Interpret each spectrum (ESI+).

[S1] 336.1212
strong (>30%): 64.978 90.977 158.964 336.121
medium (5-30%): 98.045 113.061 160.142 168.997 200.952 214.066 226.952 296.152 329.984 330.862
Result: The ion is C18H19NNaO4+. Another ion of the same compound would help confirm this. Much of the strong signal is not assigned to this ion. Retention time: 7.2 min.

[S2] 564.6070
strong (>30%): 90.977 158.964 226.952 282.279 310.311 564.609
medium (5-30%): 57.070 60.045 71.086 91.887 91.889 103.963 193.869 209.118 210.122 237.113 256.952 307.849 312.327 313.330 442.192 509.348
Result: Reads as inorganic or metal-containing ion. This scan alone may not settle the call. Retention time: 8.0 min.

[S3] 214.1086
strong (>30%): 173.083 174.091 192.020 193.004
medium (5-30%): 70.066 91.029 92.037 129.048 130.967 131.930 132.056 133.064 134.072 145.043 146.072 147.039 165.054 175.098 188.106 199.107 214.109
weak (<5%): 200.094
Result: Best ion formula, uncertain: C11H12N5+. This scan alone may not settle the call. Retention time: 8.2 min.
Peak assignments: 70.066 C4H8N+ (C7H4N4 lost) | 91.029 C5H3N2+ (C6H9N3 lost) | 132.056 C7H6N3+ (C4H6N2 lost) | 133.064 C7H7N3+• | 134.072 C7H8N3+ (C4H4N2 lost) | 146.072 C8H8N3+ (C3H4N2 lost) | 173.083 C9H9N4+ (C2H3N lost) | 174.091 C9H10N4+• | 175.098 C9H11N4+ (C2HN lost) | 188.106 C10H12N4+• | 200.094 C10H10N5+ (CH2 lost) | 214.109 C11H12N5+ (precursor)

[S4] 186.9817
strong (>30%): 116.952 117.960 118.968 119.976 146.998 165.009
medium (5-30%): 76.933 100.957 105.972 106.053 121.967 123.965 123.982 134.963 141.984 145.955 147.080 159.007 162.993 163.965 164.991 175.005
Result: Reads as inorganic or metal-containing ion. This scan alone may not settle the call. Retention time: 8.2 min.

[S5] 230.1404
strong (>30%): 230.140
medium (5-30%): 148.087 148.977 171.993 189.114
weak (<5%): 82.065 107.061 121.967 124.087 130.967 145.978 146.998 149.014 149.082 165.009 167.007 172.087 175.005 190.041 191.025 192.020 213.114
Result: The ion is C12H16N5+. This scan alone may not settle the call. Retention time: 8.3 min.

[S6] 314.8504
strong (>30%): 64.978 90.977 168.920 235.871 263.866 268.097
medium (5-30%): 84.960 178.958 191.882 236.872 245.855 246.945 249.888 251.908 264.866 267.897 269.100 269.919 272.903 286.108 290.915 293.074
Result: Reads as inorganic or metal-containing ion. Retention time: 8.4 min.

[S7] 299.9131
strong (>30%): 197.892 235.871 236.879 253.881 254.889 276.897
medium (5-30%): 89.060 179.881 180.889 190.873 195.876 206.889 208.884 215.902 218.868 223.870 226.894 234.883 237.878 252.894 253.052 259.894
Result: Reads as inorganic or metal-containing ion. Retention time: 8.6 min.

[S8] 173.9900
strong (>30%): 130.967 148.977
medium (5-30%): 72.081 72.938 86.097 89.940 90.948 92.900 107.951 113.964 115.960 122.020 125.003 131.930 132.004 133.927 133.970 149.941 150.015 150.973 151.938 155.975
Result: Reads as inorganic or metal-containing ion. Retention time: 8.6 min.

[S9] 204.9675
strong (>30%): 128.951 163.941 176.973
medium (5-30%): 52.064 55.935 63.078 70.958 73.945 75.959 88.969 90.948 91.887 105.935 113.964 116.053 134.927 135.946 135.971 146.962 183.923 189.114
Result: Reads as inorganic or metal-containing ion. Retention time: 8.8 min.

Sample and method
Mass spectrometer: Q Exactive
Study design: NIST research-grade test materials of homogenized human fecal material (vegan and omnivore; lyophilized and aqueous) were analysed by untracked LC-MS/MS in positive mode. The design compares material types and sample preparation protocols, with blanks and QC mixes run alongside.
Run details: run type: pooled QC; method: Q Exactive, C18 reverse phase, positive mode
Study: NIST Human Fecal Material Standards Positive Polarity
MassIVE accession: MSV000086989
